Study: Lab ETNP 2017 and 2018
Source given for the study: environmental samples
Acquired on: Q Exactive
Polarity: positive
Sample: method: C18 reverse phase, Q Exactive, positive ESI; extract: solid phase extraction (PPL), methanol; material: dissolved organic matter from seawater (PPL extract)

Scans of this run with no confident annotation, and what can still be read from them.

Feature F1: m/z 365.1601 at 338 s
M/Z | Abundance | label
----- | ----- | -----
171.1170 | 222 | C13H15+
173.0965 | 172 | C12H13O+
185.0961 | 192 | C13H13O+
199.1122 | 254 | C14H15O+
213.0919 | 185 | C14H13O2+
213.1274 | 210 | C15H17O+
227.1069 | 269 | C15H15O2+
241.1223 | 314 | C16H17O2+
245.1173 | 206 | C15H17O3+
255.1385 | 191 | C17H19O2+
259.1338 | 225 | C16H19O3+
269.1183 | 224 | C17H17O3+
273.1137 | 194 | 
273.1478 | 177 | 
287.1292 | 334 | C17H19O4+
301.1444 | 287 | C18H21O4+
305.1425 | 210 | 
319.1560 | 207 | 
329.1396 | 173 | C19H21O5+
333.1433 | 232 | 
347.1512 | 391 | 
365.1620 | 1000 | C19H25O7+ precursor
Assignment: C19H25O7+; most likely C19H24O7 as [M+H]+. No structure assigned.

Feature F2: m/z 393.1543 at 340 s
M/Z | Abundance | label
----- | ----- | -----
185.0966 | 114 | C13H13O+
213.0917 | 134 | C14H13O2+
227.1068 | 123 | C15H15O2+
241.1224 | 177 | C16H17O2+
255.1021 | 158 | C16H15O3+
255.1385 | 112 | C17H19O2+
269.1180 | 189 | C17H17O3+
273.1133 | 119 | C16H17O4+
283.1337 | 117 | C18H19O3+
287.1290 | 151 | C17H19O4+
297.1129 | 109 | C18H17O4+
301.1089 | 119 | 
301.1456 | 112 | 
315.1239 | 185 | C18H19O5+
329.1390 | 168 | C19H21O5+
333.1364 | 110 | 
347.1505 | 148 | C19H23O6+
357.1331 | 110 | C20H21O6+
361.1326 | 189 | 
375.1411 | 214 | 
375.1829 | 111 | 
393.1546 | 1000 | C20H25O8+ precursor
Assignment: C20H25O8+; most likely C20H24O8 as [M+H]+. No structure assigned.

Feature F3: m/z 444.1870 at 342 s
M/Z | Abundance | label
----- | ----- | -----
243.1026 | 416 | C15H15O3+
257.1175 | 352 | 
271.0959 | 532 | 
285.1120 | 494 | C17H17O4+
289.1069 | 452 | 
303.1225 | 578 | C17H19O5+
317.1014 | 478 | C17H17O6+
321.1330 | 379 | C17H21O6+
331.1171 | 886 | C18H19O6+
331.1541 | 449 | C19H23O5+
335.1123 | 457 | C17H19O7+
345.1334 | 352 | C19H21O6+
349.1273 | 882 | 
359.1096 | 399 | 
363.1435 | 632 | C19H23O7+
367.1395 | 376 | C18H23O8+
377.1219 | 884 | 
381.1562 | 512 | C19H25O8+
391.1349 | 588 | 
395.1319 | 676 | 
409.1461 | 1000 | 
427.1596 | 467 | C20H27O10+
Assignment: The ion is C20H30NO10+.

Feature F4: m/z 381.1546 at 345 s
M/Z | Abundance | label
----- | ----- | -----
136.0759 | 206 | 
173.0962 | 182 | C12H13O+
187.1122 | 183 | C13H15O+
199.1122 | 179 | C14H15O+
201.0909 | 204 | C13H13O2+
215.1069 | 272 | C14H15O2+
229.1222 | 267 | C15H17O2+
243.1018 | 265 | C15H15O3+
257.1176 | 341 | C16H17O3+
271.0981 | 206 | 
271.1337 | 190 | C17H19O3+
275.1288 | 230 | C16H19O4+
285.1131 | 261 | C17H17O4+
289.1444 | 181 | C17H21O4+
303.1240 | 348 | C17H19O5+
317.1398 | 236 | C18H21O5+
321.1341 | 203 | C17H21O6+
331.1191 | 198 | C18H19O6+
345.1335 | 207 | C19H21O6+
349.1365 | 368 | 
363.1441 | 335 | C19H23O7+
381.1540 | 1000 | C19H25O8+ precursor
Assignment: C19H25O8+; most likely C19H24O8 as [M+H]+. No structure assigned.

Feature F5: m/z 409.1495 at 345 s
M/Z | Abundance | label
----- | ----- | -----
171.1171 | 120 | C13H15+
201.0912 | 113 | C13H13O2+
215.1072 | 129 | C14H15O2+
229.1224 | 120 | C15H17O2+
243.1017 | 131 | C15H15O3+
253.1233 | 116 | C17H17O2+
257.1169 | 119 | C16H17O3+
271.0975 | 154 | C16H15O4+
271.1335 | 132 | C17H19O3+
285.1129 | 160 | C17H17O4+
299.1289 | 132 | C18H19O4+
313.1078 | 111 | C18H17O5+
313.1441 | 135 | C19H21O4+
317.1403 | 117 | 
331.1188 | 163 | C18H19O6+
331.1557 | 119 | C19H23O5+
345.1352 | 110 | 
377.1203 | 141 | 
377.1719 | 122 | 
391.1326 | 170 | 
391.1829 | 124 | 
409.1483 | 1000 | C20H25O9+ precursor
Assignment: C20H25O9+; most likely C20H24O9 as [M+H]+. No structure assigned.

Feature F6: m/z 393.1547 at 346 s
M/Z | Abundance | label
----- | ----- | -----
185.0966 | 100 | C13H13O+
199.1120 | 107 | C14H15O+
213.0913 | 91 | C14H13O2+
227.1073 | 119 | C15H15O2+
241.1223 | 125 | C16H17O2+
255.1007 | 109 | 
255.1387 | 101 | C17H19O2+
269.1181 | 146 | C17H17O3+
283.1338 | 108 | C18H19O3+
287.1288 | 158 | C17H19O4+
297.1131 | 102 | C18H17O4+
297.1496 | 100 | C19H21O3+
301.1453 | 99 | 
315.1236 | 175 | C18H19O5+
329.1054 | 130 | 
329.1406 | 106 | 
333.1358 | 89 | 
347.1503 | 115 | C19H23O6+
361.1369 | 259 | 
375.1423 | 191 | 
375.1893 | 93 | 
393.1540 | 1000 | C20H25O8+ precursor
Assignment: C20H25O8+; most likely C20H24O8 as [M+H]+. No structure assigned.

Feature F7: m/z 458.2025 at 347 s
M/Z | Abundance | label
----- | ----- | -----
257.1176 | 356 | 
271.0980 | 329 | 
285.1127 | 448 | 
289.1076 | 339 | 
299.1281 | 376 | C18H19O4+
317.1385 | 461 | C18H21O5+
327.1232 | 459 | C19H19O5+
331.1182 | 466 | C18H19O6+
345.1339 | 746 | C19H21O6+
349.1287 | 370 | C18H21O7+
359.1136 | 325 | C19H19O7+
359.1499 | 332 | C20H23O6+
363.1458 | 664 | C19H23O7+
373.1288 | 493 | C20H21O7+
377.1601 | 634 | C20H25O7+
381.1584 | 317 | 
391.1401 | 792 | C20H23O8+
395.1768 | 432 | 
405.1522 | 643 | 
409.1537 | 544 | 
423.1676 | 1000 | 
441.1817 | 322 | 
Assignment: C21H32NO10+; most likely C21H28O10 as [M+NH4]+. No structure assigned.

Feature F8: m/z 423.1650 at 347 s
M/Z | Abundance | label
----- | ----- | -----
211.1125 | 121 | C15H15O+
225.1283 | 119 | C16H17O+
239.1072 | 146 | C16H15O2+
243.1020 | 132 | C15H15O3+
257.1178 | 164 | C16H17O3+
267.1034 | 129 | 
271.1322 | 123 | 
281.1175 | 120 | C18H17O3+
285.1127 | 208 | C17H17O4+
299.1283 | 172 | C18H19O4+
313.1102 | 147 | 
313.1421 | 139 | 
317.1398 | 126 | C18H21O5+
327.1231 | 162 | C19H19O5+
345.1347 | 216 | C19H21O6+
359.1525 | 126 | 
363.1464 | 118 | 
373.1269 | 136 | 
377.1605 | 151 | C20H25O7+
391.1422 | 166 | 
405.1541 | 203 | C21H25O8+
423.1649 | 1000 | C21H27O9+ precursor
Assignment: C21H27O9+; most likely C21H26O9 as [M+H]+. No structure assigned.

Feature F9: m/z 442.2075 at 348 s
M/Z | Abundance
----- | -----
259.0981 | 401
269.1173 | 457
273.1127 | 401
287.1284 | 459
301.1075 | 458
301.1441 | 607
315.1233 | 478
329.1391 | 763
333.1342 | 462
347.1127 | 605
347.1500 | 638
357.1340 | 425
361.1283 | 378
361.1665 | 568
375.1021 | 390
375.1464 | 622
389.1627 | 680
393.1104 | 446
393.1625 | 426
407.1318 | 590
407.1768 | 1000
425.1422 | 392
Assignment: The ion is C21H32NO9+. A better scan would help confirm this.

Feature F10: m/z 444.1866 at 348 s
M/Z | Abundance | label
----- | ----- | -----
243.1017 | 392 | C15H15O3+
245.1176 | 383 | C15H17O3+
271.0969 | 519 | 
289.1080 | 580 | 
299.0922 | 387 | C17H15O5+
303.1231 | 556 | C17H19O5+
317.1024 | 507 | C17H17O6+
317.1393 | 461 | C18H21O5+
331.1180 | 764 | C18H19O6+
331.1549 | 433 | C19H23O5+
335.1130 | 387 | C17H19O7+
349.1288 | 918 | C18H21O7+
359.1108 | 436 | 
359.1522 | 372 | 
363.1446 | 570 | C19H23O7+
377.1214 | 792 | 
381.1558 | 481 | C19H25O8+
391.1319 | 405 | 
391.1820 | 426 | 
395.1330 | 679 | C19H23O9+
409.1461 | 1000 | 
427.1580 | 480 | 
Assignment: C20H30NO10+; most likely C20H26O10 as [M+NH4]+. No structure assigned.

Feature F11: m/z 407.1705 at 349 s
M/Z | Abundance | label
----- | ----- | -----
157.1012 | 124 | C12H13+
227.1077 | 117 | C15H15O2+
241.1227 | 143 | C16H17O2+
255.1004 | 103 | 
255.1386 | 130 | C17H19O2+
269.1187 | 109 | C17H17O3+
283.1334 | 147 | C18H19O3+
297.1125 | 107 | C18H17O4+
297.1493 | 112 | C19H21O3+
301.1448 | 142 | C18H21O4+
311.1284 | 151 | C19H19O4+
315.1246 | 137 | 
329.1401 | 207 | C19H21O5+
343.1548 | 140 | C20H23O5+
347.1510 | 129 | 
357.1364 | 131 | 
361.1671 | 104 | 
371.1481 | 118 | C21H23O6+
375.1058 | 111 | 
375.1516 | 153 | 
389.1617 | 209 | 
407.1708 | 1000 | C21H27O8+ precursor
Assignment: C21H27O8+; most likely C21H26O8 as [M+H]+. No structure assigned.
Candidates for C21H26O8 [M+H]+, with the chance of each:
Ailantinol A, COC(=O)C(C)C1CC(=O)OC2CC3C(C)=CC(=O)C(O)C3(C)C3C(=O)OCC213: 0.19
C=C1C(O)C2(O)OCC34C(CC5C(C)=CC(=O)C(O)C5(C)C23)OC(=O)C(OC)C14: 0.03
none of these: 0.78

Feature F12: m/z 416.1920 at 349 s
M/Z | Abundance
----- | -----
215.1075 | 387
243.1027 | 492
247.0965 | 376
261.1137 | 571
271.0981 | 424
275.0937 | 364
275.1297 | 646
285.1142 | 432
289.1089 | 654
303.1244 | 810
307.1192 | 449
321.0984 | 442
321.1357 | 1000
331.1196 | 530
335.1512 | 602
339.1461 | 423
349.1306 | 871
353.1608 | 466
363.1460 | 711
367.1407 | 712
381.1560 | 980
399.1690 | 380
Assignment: C19H30NO9+; most likely C19H26O9 as [M+NH4]+. No structure assigned.

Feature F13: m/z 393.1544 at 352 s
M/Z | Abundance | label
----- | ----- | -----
157.1012 | 102 | C12H13+
173.0962 | 104 | C12H13O+
211.1124 | 104 | C15H15O+
227.1074 | 137 | C15H15O2+
241.1227 | 126 | C16H17O2+
255.1019 | 130 | C16H15O3+
255.1382 | 103 | C17H19O2+
269.1180 | 153 | C17H17O3+
273.1129 | 130 | C16H17O4+
283.1333 | 129 | C18H19O3+
287.1284 | 158 | C17H19O4+
297.1130 | 110 | C18H17O4+
301.1445 | 131 | C18H21O4+
315.1239 | 175 | C18H19O5+
315.1598 | 108 | C19H23O4+
329.1394 | 129 | C19H21O5+
333.1352 | 119 | 
347.1497 | 117 | C19H23O6+
361.1331 | 137 | 
375.1412 | 190 | 
375.1891 | 104 | 
393.1539 | 1000 | C20H25O8+ precursor
Assignment: C20H25O8+; most likely C20H24O8 as [M+H]+. No structure assigned.

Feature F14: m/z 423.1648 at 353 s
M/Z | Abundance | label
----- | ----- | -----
103.0391 | 157 | C4H7O3+
211.1124 | 126 | C15H15O+
215.1073 | 115 | C14H15O2+
239.1075 | 125 | C16H15O2+
257.1180 | 124 | C16H17O3+
267.1039 | 122 | 
271.1326 | 110 | C17H19O3+
281.1174 | 107 | C18H17O3+
285.1130 | 145 | C17H17O4+
299.1286 | 162 | C18H19O4+
299.1645 | 105 | C19H23O3+
313.1440 | 109 | C19H21O4+
317.1393 | 118 | C18H21O5+
327.1229 | 188 | C19H19O5+
327.1601 | 111 | C20H23O4+
331.1180 | 117 | C18H19O6+
345.1341 | 183 | C19H21O6+
373.1276 | 118 | C20H21O7+
387.1405 | 112 | 
391.1425 | 204 | 
405.1535 | 173 | C21H25O8+
423.1646 | 1000 | C21H27O9+ precursor
Assignment: C21H27O9+; most likely C21H26O9 as [M+H]+. No structure assigned.

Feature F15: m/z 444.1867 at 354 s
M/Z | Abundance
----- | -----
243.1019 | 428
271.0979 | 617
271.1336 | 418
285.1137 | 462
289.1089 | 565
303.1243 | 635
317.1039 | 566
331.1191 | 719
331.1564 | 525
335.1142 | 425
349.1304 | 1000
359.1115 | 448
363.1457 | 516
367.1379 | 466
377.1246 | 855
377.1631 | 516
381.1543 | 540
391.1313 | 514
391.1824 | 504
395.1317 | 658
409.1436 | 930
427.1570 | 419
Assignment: C20H30NO10+; most likely C20H26O10 as [M+NH4]+. No structure assigned.

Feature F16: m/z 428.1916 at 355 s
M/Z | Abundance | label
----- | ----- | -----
227.1071 | 306 | C15H15O2+
245.1171 | 352 | C15H17O3+
255.1017 | 349 | 
269.1179 | 307 | C17H17O3+
273.1125 | 449 | 
287.1279 | 573 | C17H19O4+
301.1076 | 380 | C17H17O5+
301.1438 | 290 | C18H21O4+
305.1386 | 290 | C17H21O5+
315.1231 | 553 | C18H19O5+
315.1597 | 286 | C19H23O4+
319.1185 | 281 | C17H19O6+
329.1388 | 302 | C19H21O5+
333.1335 | 685 | C18H21O6+
347.1499 | 458 | C19H23O6+
351.1444 | 385 | C18H23O7+
361.1287 | 590 | C19H21O7+
365.1599 | 466 | C19H25O7+
375.1426 | 538 | 
379.1400 | 508 | C19H23O8+
393.1532 | 1000 | 
411.1665 | 556 | C20H27O9+
Assignment: C20H30NO9+; most likely C20H26O9 as [M+NH4]+. No structure assigned.

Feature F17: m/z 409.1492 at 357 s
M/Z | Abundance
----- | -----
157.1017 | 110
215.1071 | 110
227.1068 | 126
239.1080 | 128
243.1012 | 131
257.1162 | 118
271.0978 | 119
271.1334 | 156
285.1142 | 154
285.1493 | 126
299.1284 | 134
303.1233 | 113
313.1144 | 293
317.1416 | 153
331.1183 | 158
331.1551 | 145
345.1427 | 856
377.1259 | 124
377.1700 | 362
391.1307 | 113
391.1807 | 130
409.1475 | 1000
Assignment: Fragments with one fitting formula: 157.1017 C12H13+. No confident formula. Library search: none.

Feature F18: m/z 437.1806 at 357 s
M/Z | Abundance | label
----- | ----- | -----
201.0910 | 564 | C13H13O2+
215.1070 | 536 | C14H15O2+
225.1276 | 521 | C16H17O+
227.1073 | 610 | C15H15O2+
253.1237 | 639 | C17H17O2+
257.1166 | 551 | 
271.0950 | 524 | 
281.1179 | 600 | 
285.1138 | 614 | 
295.1334 | 572 | C19H19O3+
299.1286 | 932 | C18H19O4+
309.1125 | 518 | C19H17O4+
313.1445 | 755 | C19H21O4+
327.1241 | 715 | C19H19O5+
331.1545 | 555 | C19H23O5+
341.1393 | 1000 | C20H21O5+
359.1505 | 985 | C20H23O6+
373.1689 | 619 | 
387.1456 | 627 | C21H23O7+
405.1624 | 820 | 
419.1331 | 590 | 
419.1766 | 732 | 
Assignment: C22H29O9+; most likely C22H28O9 as [M+H]+. No structure assigned.

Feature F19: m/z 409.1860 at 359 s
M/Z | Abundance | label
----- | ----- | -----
215.1071 | 547 | C14H15O2+
227.1070 | 469 | C15H15O2+
229.1229 | 472 | C15H17O2+
243.1016 | 530 | C15H15O3+
253.1229 | 470 | 
257.1164 | 554 | 
271.0982 | 475 | 
271.1334 | 516 | C17H19O3+
285.1138 | 519 | 
285.1490 | 472 | C18H21O3+
299.1284 | 545 | C18H19O4+
303.1236 | 483 | C17H19O5+
313.1116 | 507 | 
313.1447 | 613 | C19H21O4+
317.1402 | 496 | 
331.1178 | 609 | C18H19O6+
331.1548 | 671 | C19H23O5+
345.1392 | 978 | 
377.1210 | 612 | 
377.1704 | 574 | 
391.1818 | 489 | 
409.1875 | 1000 | C21H29O8+ precursor
Assignment: C21H29O8+; most likely C21H28O8 as [M+H]+. No structure assigned.

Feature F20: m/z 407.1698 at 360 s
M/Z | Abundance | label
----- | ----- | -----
157.1012 | 131 | C12H13+
185.0971 | 126 | C13H13O+
199.1120 | 127 | C14H15O+
213.0911 | 118 | C14H13O2+
223.1128 | 119 | C16H15O+
227.1077 | 113 | C15H15O2+
241.1222 | 172 | C16H17O2+
255.1015 | 131 | C16H15O3+
255.1383 | 130 | C17H19O2+
269.1191 | 145 | 
283.0975 | 115 | 
283.1337 | 171 | C18H19O3+
297.1498 | 112 | C19H21O3+
301.1443 | 142 | C18H21O4+
311.1284 | 162 | C19H19O4+
329.1398 | 234 | C19H21O5+
343.1543 | 131 | C20H23O5+
357.1326 | 126 | C20H21O6+
361.1677 | 117 | 
375.1513 | 205 | 
389.1620 | 243 | 
407.1711 | 1000 | C21H27O8+ precursor
Assignment: C21H27O8+; most likely C21H26O8 as [M+H]+. No structure assigned.

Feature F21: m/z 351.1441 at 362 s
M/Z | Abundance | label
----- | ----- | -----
157.1015 | 215 | C12H13+
164.0708 | 407 | 
171.1171 | 177 | C13H15+
185.0964 | 194 | C13H13O+
196.0972 | 238 | 
203.1069 | 187 | C13H15O2+
213.0915 | 233 | C14H13O2+
227.1073 | 265 | C15H15O2+
231.1013 | 213 | C14H15O3+
245.1169 | 289 | C15H17O3+
259.1345 | 175 | 
273.1133 | 329 | C16H17O4+
273.1491 | 171 | C17H21O3+
287.1292 | 182 | C17H19O4+
287.1647 | 187 | 
291.1246 | 202 | 
305.1388 | 224 | C17H21O5+
315.1595 | 177 | 
319.1225 | 238 | 
333.1342 | 220 | C18H21O6+
333.1704 | 263 | 
351.1436 | 1000 | C18H23O7+ precursor
Assignment: C18H23O7+; most likely C18H22O7 as [M+H]+. No structure assigned.

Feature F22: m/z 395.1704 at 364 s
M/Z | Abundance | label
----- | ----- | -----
164.0707 | 803 | 
196.0971 | 683 | 
201.0915 | 255 | C13H13O2+
211.1125 | 287 | C15H15O+
215.1071 | 269 | C14H15O2+
229.1225 | 382 | C15H17O2+
243.1020 | 258 | C15H15O3+
243.1385 | 281 | C16H19O2+
257.1178 | 370 | C16H17O3+
271.1335 | 418 | C17H19O3+
285.1129 | 335 | C17H17O4+
289.1441 | 333 | C17H21O4+
299.1283 | 456 | C18H19O4+
303.1261 | 270 | 
317.1394 | 535 | C18H21O5+
331.1584 | 282 | 
335.1514 | 267 | 
345.1345 | 323 | C19H21O6+
359.1493 | 286 | C20H23O6+
363.1479 | 348 | 
377.1607 | 406 | C20H25O7+
395.1712 | 1000 | C20H27O8+ precursor
Assignment: C20H27O8+; most likely C20H26O8 as [M+H]+. No structure assigned.
